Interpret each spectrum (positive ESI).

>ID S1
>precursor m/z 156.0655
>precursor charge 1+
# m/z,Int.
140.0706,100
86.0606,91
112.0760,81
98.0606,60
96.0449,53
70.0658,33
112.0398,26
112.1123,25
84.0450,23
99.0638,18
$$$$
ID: Ion formula C7H10NO3+; adduct and structure open. (p = 1.00). Eluted at 270 s.
Peak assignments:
m/z 70.0658 C4H8N+
m/z 84.0450 C4H6NO+
m/z 86.0606 C4H8NO+
m/z 96.0449 C5H6NO+
m/z 98.0606 C5H8NO+
m/z 112.0398 C5H6NO2+
m/z 112.0760 C6H10NO+

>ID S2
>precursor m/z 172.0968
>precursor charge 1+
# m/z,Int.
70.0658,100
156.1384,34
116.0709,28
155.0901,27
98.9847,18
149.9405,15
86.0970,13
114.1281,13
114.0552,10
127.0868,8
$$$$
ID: Likely formula C8H13NO3 ([M+H]+, ion C8H14NO3+). Likely class: Carboxylic acids and derivatives. (p = 0.86). Eluted at 272 s.
Possible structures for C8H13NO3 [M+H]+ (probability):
1-propanoylproline, CCC(=O)N1CCCC1C(=O)O: 18%
none of these: 82%
Peak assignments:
m/z 70.0658 C4H8N+
m/z 86.0970 C5H12N+
m/z 114.0552 C5H8NO2+
m/z 116.0709 C5H10NO2+

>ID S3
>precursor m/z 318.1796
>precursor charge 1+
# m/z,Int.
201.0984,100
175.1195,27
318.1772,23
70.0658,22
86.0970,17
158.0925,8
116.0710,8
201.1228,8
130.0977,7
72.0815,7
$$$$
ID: By mass alone: 158.0925 C6H12N3O2+, 130.0977 C5H12N3O+, 116.0710 C5H10NO2+, 86.0970 C5H12N+, 72.0815 C4H10N+, 70.0658 C4H8N+. Eluted at 273 s.

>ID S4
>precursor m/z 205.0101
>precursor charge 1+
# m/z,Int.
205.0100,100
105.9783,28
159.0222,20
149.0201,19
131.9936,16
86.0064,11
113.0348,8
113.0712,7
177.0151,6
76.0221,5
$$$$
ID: Tentatively 3,4-dithia-7,9-diazabicyclo[4.2.2]decane-8,10-dione, O=C1NC2CSSCC1NC2=O or a related isomer (C6H8N2O2S2, [M+H]+). (p = 0.53). Eluted at 275 s.
Possible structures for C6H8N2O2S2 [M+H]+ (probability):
3,4-dithia-7,9-diazabicyclo[4.2.2]decane-8,10-dione, O=C1NC2CSSCC1NC2=O: 53%
none of these: 47%
Peak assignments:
m/z 76.0221 C2H6NS+
m/z 86.0064 C3H4NS+
m/z 105.9783 C2H4NS2+
m/z 113.0348 C4H5N2O2+
m/z 113.0712 C5H9N2O+
m/z 131.9936 C4H6NS2+
m/z 149.0201 C4H9N2S2+
m/z 159.0222 C5H7N2O2S+
m/z 177.0151 C5H9N2OS2+
m/z 205.0100 precursor

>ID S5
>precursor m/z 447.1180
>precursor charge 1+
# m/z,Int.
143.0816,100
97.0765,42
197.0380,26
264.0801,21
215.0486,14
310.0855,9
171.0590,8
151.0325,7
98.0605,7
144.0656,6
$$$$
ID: [M+H]+ of C16H22N4O9S; best candidate, uncertain: Cephamycin C, COC1(NC(=O)CCCC(N)C(=O)O)C(=O)N2C(C(=O)O)=C(COC(N)=O)CSC21. (p = 0.69). Eluted at 277 s.
Possible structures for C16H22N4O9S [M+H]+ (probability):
Cephamycin C, COC1(NC(=O)CCCC(N)C(=O)O)C(=O)N2C(C(=O)O)=C(COC(N)=O)CSC21: 69%
none of these: 31%
Peak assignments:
m/z 97.0765 C5H9N2+
m/z 98.0605 C5H8NO+
m/z 143.0816 C6H11N2O2+
m/z 144.0656 C6H10NO3+
m/z 151.0325 C7H7N2S+
m/z 171.0590 C7H11N2OS+
m/z 264.0801 C12H14N3O2S+
m/z 310.0855 C13H16N3O4S+

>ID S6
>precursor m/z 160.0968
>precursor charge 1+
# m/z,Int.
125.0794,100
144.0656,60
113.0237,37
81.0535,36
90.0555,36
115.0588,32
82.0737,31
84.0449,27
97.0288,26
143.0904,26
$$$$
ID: Likely formula C7H13NO3 ([M+H]+, ion C7H14NO3+). Eluted at 278 s.

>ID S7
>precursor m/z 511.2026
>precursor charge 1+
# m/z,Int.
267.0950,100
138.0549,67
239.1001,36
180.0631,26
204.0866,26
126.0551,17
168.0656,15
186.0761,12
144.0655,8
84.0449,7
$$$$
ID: By mass alone: 168.0656 C8H10NO3+, 144.0655 C6H10NO3+, 138.0549 C7H8NO2+, 126.0551 C6H8NO2+, 84.0449 C4H6NO+. Eluted at 279 s.

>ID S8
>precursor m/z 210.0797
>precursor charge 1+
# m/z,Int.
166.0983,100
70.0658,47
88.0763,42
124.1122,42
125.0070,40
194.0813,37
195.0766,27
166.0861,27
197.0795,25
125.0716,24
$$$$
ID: Tentative composition C7H16NO4S+. A better scan would help confirm this. Much of the strong signal is not assigned to this ion. Eluted at 280 s.

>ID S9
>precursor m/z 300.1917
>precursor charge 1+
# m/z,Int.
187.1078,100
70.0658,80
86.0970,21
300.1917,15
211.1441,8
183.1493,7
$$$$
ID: Likely formula C14H25N3O4 ([M+H]+, ion C14H26N3O4+). Likely class: Carboxylic acids and derivatives. (p = 1.00). Eluted at 281 s.
Possible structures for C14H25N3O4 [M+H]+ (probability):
Ile-Pro-Ala, CCC(C)C(N)C(=O)N1CCCC1C(=O)NC(C)C(=O)O: 16%
Leu-Pro-Ala, CC(C)CC(N)C(=O)N1CCCC1C(=O)NC(C)C(=O)O: 11%
none of these: 73%
Peak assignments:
m/z 70.0658 C4H8N+
m/z 86.0970 C5H12N+
m/z 183.1493 C10H19N2O+
m/z 187.1078 C8H15N2O3+
m/z 211.1441 C11H19N2O2+
m/z 300.1917 precursor

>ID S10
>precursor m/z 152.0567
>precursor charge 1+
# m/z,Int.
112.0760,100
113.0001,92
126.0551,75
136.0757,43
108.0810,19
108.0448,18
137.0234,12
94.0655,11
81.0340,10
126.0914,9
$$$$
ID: Tentative composition C5H6N5O+. A better scan would help confirm this. Much of the strong signal is not assigned to this ion. Eluted at 283 s.

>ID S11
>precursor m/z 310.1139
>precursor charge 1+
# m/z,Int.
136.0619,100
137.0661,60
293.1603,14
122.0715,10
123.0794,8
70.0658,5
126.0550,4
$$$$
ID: Tentative composition C12H16N5O5+. (p = 0.68). Eluted at 284 s.
Possible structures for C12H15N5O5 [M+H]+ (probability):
CC(=O)OCC1OC(n2cnc3c(N)ncnc32)C(O)C1O: 16%
CC(=O)Nc1ncnc2c1ncn2C1OC(CO)C(O)C1O: 4%
none of these: 80%
Peak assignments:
m/z 70.0658 C4H8N+
m/z 122.0715 C6H8N3+
m/z 126.0550 C6H8NO2+
m/z 136.0619 C5H6N5+

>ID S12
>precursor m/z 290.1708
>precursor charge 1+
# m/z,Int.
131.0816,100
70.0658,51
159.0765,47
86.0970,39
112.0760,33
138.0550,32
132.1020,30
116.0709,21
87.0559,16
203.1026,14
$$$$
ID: Tentative composition C12H24N3O5+. (p = 0.71). Eluted at 284 s.
Peak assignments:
m/z 70.0658 C4H8N+
m/z 86.0970 C5H12N+
m/z 87.0559 C3H7N2O+
m/z 112.0760 C6H10NO+
m/z 116.0709 C5H10NO2+
m/z 131.0816 C5H11N2O2+
m/z 132.1020 C6H14NO2+
m/z 138.0550 C7H8NO2+
m/z 159.0765 C6H11N2O3+
m/z 203.1026 C8H15N2O4+

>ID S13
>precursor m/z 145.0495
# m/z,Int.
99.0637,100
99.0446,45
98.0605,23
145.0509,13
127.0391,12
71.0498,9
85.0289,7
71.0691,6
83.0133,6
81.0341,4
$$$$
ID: Tentative composition C6H9O4+. Much of the strong signal is not assigned to this ion. Eluted at 285 s.

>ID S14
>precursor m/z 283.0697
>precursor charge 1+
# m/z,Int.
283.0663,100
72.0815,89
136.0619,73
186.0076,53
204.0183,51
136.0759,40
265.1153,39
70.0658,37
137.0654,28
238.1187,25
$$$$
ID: By mass alone: 136.0759 C8H10NO+, 136.0619 C5H6N5+, 72.0815 C4H10N+, 70.0658 C4H8N+. Eluted at 285 s.

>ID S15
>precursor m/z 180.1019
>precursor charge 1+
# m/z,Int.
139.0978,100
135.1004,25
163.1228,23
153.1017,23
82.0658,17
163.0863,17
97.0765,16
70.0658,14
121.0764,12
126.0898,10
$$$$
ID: Likely formula C10H13NO2 ([M+H]+, ion C10H14NO2+). Eluted at 286 s.

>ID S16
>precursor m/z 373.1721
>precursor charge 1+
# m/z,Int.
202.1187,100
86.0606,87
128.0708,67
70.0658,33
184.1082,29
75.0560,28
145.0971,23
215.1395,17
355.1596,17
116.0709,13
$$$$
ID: Tentative composition C15H25N4O7+. (p = 0.59). Eluted at 286 s.
Peak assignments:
m/z 70.0658 C4H8N+
m/z 75.0560 C2H7N2O+
m/z 86.0606 C4H8NO+
m/z 116.0709 C5H10NO2+
m/z 128.0708 C6H10NO2+
m/z 145.0971 C6H13N2O2+
m/z 184.1082 C8H14N3O2+
m/z 202.1187 C8H16N3O3+
m/z 215.1395 C10H19N2O3+

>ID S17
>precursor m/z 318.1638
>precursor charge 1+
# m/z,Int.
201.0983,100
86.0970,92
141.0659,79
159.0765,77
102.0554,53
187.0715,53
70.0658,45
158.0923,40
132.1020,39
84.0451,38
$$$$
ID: By mass alone: 132.1020 C6H14NO2+, 102.0554 C4H8NO2+, 86.0970 C5H12N+, 84.0451 C4H6NO+, 70.0658 C4H8N+. Eluted at 287 s.

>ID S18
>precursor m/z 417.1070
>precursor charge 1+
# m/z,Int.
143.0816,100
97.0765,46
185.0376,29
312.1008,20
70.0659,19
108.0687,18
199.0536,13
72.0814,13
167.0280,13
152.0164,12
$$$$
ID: Tentatively O-Carbamoyl-deacetylcephalosporin C, NC(=O)OCC1=C(C(=O)O)N2C(=O)C(NC(=O)CCCC(N)C(=O)O)C2SC1 or a related isomer (C15H20N4O8S, [M+H]+). Likely class: Lactams. (p = 0.52). Eluted at 288 s.
Possible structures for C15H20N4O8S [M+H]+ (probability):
O-Carbamoyl-deacetylcephalosporin C, NC(=O)OCC1=C(C(=O)O)N2C(=O)C(NC(=O)CCCC(N)C(=O)O)C2SC1: 43%
none of these: 57%
Peak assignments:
m/z 70.0659 C4H8N+
m/z 72.0814 C4H10N+
m/z 97.0765 C5H9N2+
m/z 108.0687 C6H8N2+•
m/z 143.0816 C6H11N2O2+
m/z 152.0164 C7H6NOS+
m/z 167.0280 C7H7N2OS+
m/z 185.0376 C7H9N2O2S+
m/z 199.0536 C8H11N2O2S+
m/z 312.1008 C13H18N3O4S+

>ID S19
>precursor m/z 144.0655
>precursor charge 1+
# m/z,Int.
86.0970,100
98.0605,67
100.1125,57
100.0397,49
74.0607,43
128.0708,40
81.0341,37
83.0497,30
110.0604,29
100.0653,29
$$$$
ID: Ion formula C6H10NO3+; adduct and structure open. Eluted at 289 s.

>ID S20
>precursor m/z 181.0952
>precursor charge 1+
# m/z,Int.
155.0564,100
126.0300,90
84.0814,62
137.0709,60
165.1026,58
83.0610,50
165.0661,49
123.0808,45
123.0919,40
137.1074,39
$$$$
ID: Tentative composition C7H14N2NaO2+. Another ion of the same compound would help confirm this. Eluted at 289 s.

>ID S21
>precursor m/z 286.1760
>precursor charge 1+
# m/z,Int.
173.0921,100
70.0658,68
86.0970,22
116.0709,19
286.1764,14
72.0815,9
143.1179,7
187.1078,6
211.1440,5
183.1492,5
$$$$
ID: Tentatively Ile-Pro-Gly, CCC(C)C(N)C(=O)N1CCCC1C(=O)NCC(=O)O or a related isomer (C13H23N3O4, [M+H]+). Likely class: Carboxylic acids and derivatives. (p = 0.51). Eluted at 291 s.
Possible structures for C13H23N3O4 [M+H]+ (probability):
Leu-Pro-Gly, CC(C)CC(N)C(=O)N1CCCC1C(=O)NCC(=O)O: 30%
Ile-Pro-Gly, CCC(C)C(N)C(=O)N1CCCC1C(=O)NCC(=O)O: 10%
none of these: 60%
Peak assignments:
m/z 70.0658 C4H8N+
m/z 72.0815 C4H10N+
m/z 86.0970 C5H12N+
m/z 116.0709 C5H10NO2+
m/z 143.1179 C7H15N2O+
m/z 173.0921 C7H13N2O3+
m/z 183.1492 C10H19N2O+
m/z 187.1078 C8H15N2O3+
m/z 211.1440 C11H19N2O2+
m/z 286.1764 precursor

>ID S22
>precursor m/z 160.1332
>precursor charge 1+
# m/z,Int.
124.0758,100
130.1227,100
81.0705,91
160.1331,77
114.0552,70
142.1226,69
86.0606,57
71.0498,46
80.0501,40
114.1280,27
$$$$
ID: Ion formula C8H18NO2+; adduct and structure open. (p = 1.00). Eluted at 293 s.
Peak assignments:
m/z 71.0498 C4H7O+
m/z 80.0501 C5H6N+
m/z 81.0705 C6H9+
m/z 86.0606 C4H8NO+
m/z 114.1280 C7H16N+
m/z 130.1227 C7H16NO+
m/z 142.1226 C8H16NO+
m/z 160.1331 precursor

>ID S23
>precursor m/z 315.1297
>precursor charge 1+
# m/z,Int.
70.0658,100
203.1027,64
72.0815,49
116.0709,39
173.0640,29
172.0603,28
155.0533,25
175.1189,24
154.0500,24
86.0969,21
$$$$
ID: Likely formula C12H18N4O6 ([M+H]+, ion C12H19N4O6+). A better scan would help confirm this. (p = 0.82). Eluted at 293 s.
Peak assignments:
m/z 70.0658 C4H8N+
m/z 72.0815 C4H10N+
m/z 86.0969 C5H12N+
m/z 116.0709 C5H10NO2+
m/z 154.0500 C7H8NO3+
m/z 172.0603 C7H10NO4+
m/z 175.1189 C6H15N4O2+
m/z 203.1027 C8H15N2O4+

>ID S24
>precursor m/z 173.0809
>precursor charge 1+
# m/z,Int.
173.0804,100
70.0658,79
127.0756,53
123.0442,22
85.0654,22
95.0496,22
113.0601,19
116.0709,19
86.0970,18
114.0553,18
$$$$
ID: Mass differences fit CH2O2 to 127.0756, C2H4O2 to 113.0601. By mass alone: 127.0756 C7H11O2+, 116.0709 C5H10NO2+, 114.0553 C5H8NO2+, 113.0601 C6H9O2+, 95.0496 C6H7O+, 85.0654 C5H9O+, 70.0658 C4H8N+. Eluted at 294 s.

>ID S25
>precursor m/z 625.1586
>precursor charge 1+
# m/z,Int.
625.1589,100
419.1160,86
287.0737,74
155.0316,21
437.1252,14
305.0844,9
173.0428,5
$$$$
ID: Likely formula C22H34O19 ([M+Na]+, ion C22H34NaO19+). Likely class: Organooxygen compounds. (p = 0.82). Eluted at 299 s.
Possible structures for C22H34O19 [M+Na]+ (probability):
Ribocitrin, O=C(O)CCC(CC(=O)O)(OC1OC(CO)C(OC2OC(CO)C(O)C2OC2OC(CO)C(O)C2O)C1O)C(=O)O: 46%
O=C(O)CCC(CC(=O)O)(OC1OC(CO)C(OC2OC(CO)C(O)C2O)C1OC1OC(CO)C(O)C1O)C(=O)O: 18%
none of these: 36%
Peak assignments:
m/z 155.0316 C5H8NaO4+
m/z 173.0428 C5H10NaO5+
m/z 287.0737 C10H16NaO8+
m/z 305.0844 C10H18NaO9+
m/z 419.1160 C15H24NaO12+
m/z 625.1589 precursor

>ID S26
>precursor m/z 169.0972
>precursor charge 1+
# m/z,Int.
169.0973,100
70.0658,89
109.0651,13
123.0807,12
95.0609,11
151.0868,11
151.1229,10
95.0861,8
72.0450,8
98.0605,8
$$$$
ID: [M+H]+ of C8H12N2O2; best candidate, uncertain: Cyclo(-Ala-Pro), CC1N=C(O)C2CCCN2C1=O. (p = 0.65). Eluted at 300 s.
Possible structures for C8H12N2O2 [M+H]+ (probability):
Cyclo(-Ala-Pro), CC1N=C(O)C2CCCN2C1=O: 65%
N-prop-2-enoylpyrrolidine-2-carboxamide, C=CC(=O)NC(=O)C1CCCN1: 14%
none of these: 21%
Peak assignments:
m/z 70.0658 C4H8N+
m/z 72.0450 C3H6NO+
m/z 95.0609 C5H7N2+
m/z 95.0861 C7H11+
m/z 98.0605 C5H8NO+
m/z 109.0651 C7H9O+
m/z 151.0868 C8H11N2O+
m/z 169.0973 precursor

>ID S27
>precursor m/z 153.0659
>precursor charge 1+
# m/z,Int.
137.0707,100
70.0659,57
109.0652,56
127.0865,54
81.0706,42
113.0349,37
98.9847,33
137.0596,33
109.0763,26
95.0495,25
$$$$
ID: Ion formula C7H9N2O2+; adduct and structure open. (p = 0.99). Eluted at 301 s.
Peak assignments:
m/z 70.0659 C4H8N+
m/z 81.0706 C6H9+
m/z 95.0495 C6H7O+
m/z 109.0763 C6H9N2+
m/z 113.0349 C4H5N2O2+

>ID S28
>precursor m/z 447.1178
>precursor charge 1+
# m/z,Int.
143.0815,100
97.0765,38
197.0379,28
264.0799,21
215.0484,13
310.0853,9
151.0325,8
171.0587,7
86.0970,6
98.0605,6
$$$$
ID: [M+H]+ of C16H22N4O9S; best candidate, uncertain: Cephamycin C, COC1(NC(=O)CCCC(N)C(=O)O)C(=O)N2C(C(=O)O)=C(COC(N)=O)CSC21. (p = 0.69). Eluted at 301 s.
Possible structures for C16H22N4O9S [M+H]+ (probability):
Cephamycin C, COC1(NC(=O)CCCC(N)C(=O)O)C(=O)N2C(C(=O)O)=C(COC(N)=O)CSC21: 69%
none of these: 31%
Peak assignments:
m/z 86.0970 C5H12N+
m/z 97.0765 C5H9N2+
m/z 98.0605 C5H8NO+
m/z 143.0815 C6H11N2O2+
m/z 151.0325 C7H7N2S+
m/z 171.0587 C7H11N2OS+
m/z 215.0484 C8H11N2O3S+
m/z 264.0799 C12H14N3O2S+
m/z 310.0853 C13H16N3O4S+

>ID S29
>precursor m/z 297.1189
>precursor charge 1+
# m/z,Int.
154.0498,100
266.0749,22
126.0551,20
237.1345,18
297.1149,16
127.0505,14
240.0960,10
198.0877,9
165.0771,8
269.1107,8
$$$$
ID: Tentative composition C12H17N4O5+. Another ion of the same compound would help confirm this. (p = 0.58). Eluted at 302 s.
Peak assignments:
m/z 126.0551 C6H8NO2+
m/z 127.0505 C5H7N2O2+
m/z 154.0498 C7H8NO3+
m/z 165.0771 C7H9N4O+
m/z 198.0877 C8H12N3O3+

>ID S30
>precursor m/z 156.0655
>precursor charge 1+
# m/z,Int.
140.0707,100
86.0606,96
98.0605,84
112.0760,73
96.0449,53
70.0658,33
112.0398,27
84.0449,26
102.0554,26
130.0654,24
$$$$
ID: Ion formula C7H10NO3+; adduct and structure open. (p = 1.00). Eluted at 303 s.
Peak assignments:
m/z 70.0658 C4H8N+
m/z 84.0449 C4H6NO+
m/z 86.0606 C4H8NO+
m/z 96.0449 C5H6NO+
m/z 98.0605 C5H8NO+
m/z 102.0554 C4H8NO2+
m/z 112.0398 C5H6NO2+
m/z 112.0760 C6H10NO+

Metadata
Organism: Streptomyces clavuligerus
Mass spectrometer: Q Exactive
Sample metadata: genotype: nocE overexpression; extract: methanol
Title: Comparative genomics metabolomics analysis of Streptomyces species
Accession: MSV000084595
